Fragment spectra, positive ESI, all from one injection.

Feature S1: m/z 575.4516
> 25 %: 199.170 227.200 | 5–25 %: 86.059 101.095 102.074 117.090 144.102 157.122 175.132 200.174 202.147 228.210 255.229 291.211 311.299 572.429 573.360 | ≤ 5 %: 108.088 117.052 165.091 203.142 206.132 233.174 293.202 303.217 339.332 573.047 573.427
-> Tentative composition C32H63O8+. This scan alone may not settle the call. tR 522 s.
Peaks: 303.217: C16H31O5+ | 291.211: C22H27+ | 227.200: C14H27O2+ | 203.142: C14H19O+ | 199.170: C12H23O2+ | 175.132: C9H19O3+ | 157.122: C9H17O2+ | 101.095: C6H13O+

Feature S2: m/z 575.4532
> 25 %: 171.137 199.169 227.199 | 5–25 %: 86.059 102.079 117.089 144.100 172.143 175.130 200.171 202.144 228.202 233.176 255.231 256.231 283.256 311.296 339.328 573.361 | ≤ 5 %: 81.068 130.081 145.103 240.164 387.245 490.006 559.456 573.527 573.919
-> Composition C32H63O8+; not identified further. This scan alone may not settle the call. tR 523 s.
Chance of each structure for C32H62O8 [M+H]+: CCCCCCCCCCCC(=O)OCCOCCOCCOCCOCCOC(=O)CCCCCCCCC 10% | none of these 90%
Peaks: 255.231: C16H31O2+ | 227.199: C14H27O2+ | 199.169: C12H23O2+ | 171.137: C10H19O2+

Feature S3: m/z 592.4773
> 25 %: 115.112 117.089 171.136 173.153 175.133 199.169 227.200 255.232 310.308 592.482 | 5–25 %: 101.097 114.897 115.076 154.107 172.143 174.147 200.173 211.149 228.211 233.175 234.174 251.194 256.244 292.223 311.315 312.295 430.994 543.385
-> Fragments with one fitting formula: 172.143 C8H18N3O+, 101.097 C6H13O+. Formula: undetermined. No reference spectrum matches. tR 523 s.

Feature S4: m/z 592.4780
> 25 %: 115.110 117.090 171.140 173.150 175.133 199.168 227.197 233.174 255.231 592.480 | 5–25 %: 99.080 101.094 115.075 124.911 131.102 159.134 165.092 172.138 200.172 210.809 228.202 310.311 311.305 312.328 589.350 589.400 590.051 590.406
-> Tentative composition C32H66NO8+. This scan alone may not settle the call. tR 524 s.
Peaks: 592.480: C32H66NO8+ precursor | 310.311: C20H40NO+ | 255.231: C16H31O2+ | 233.174: C12H25O4+ | 199.168: C12H23O2+ | 175.133: C9H19O3+ | 165.092: C10H13O2+ | 117.090: C6H13O2+ | 115.075: C6H11O2+ | 99.080: C6H11O+

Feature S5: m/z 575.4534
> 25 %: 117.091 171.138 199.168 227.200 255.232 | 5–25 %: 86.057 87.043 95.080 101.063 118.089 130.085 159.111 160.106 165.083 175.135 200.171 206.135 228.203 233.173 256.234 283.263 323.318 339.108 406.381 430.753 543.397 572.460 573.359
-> Composition C32H63O8+; not identified further. This scan alone may not settle the call. tR 524 s.
Chance of each structure for C32H62O8 [M+H]+: CCCCCCCCCCCC(=O)OCCOCCOCCOCCOCCOC(=O)CCCCCCCCC 10% | none of these 90%
Peaks: 283.263: C18H35O2+ | 255.232: C16H31O2+ | 227.200: C14H27O2+ | 199.168: C12H23O2+ | 171.138: C10H19O2+ | 117.091: C6H13O2+

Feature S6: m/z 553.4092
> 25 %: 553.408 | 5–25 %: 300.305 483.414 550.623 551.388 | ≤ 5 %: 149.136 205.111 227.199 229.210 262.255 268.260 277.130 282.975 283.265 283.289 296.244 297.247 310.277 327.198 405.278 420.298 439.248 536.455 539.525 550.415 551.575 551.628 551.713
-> Tentative composition C30H58NaO7+. This ion alone may not settle the call. tR 524 s.

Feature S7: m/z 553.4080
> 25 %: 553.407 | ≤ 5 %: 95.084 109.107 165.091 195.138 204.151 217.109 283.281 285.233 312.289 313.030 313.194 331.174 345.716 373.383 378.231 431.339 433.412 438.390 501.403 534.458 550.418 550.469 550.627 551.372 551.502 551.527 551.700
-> Tentative composition C30H58NaO7+. This ion alone may not settle the call. tR 525 s.

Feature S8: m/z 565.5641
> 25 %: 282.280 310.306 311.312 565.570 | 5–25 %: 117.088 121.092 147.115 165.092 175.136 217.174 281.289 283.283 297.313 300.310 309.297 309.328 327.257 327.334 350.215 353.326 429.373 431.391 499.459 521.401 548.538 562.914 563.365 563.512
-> Composition C36H73N2O2+; not identified further. This scan alone may not settle the call. tR 526 s.

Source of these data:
Source: Homo sapiens
Instrument: maXis
Study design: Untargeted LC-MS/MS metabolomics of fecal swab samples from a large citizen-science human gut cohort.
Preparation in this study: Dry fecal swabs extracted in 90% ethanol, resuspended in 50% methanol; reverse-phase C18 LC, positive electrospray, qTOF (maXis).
Material: feces
Clinical group: unhealthy (not otherwise specified)
Extract: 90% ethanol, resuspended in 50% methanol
Dataset: AmericanGut3K dataset
MassIVE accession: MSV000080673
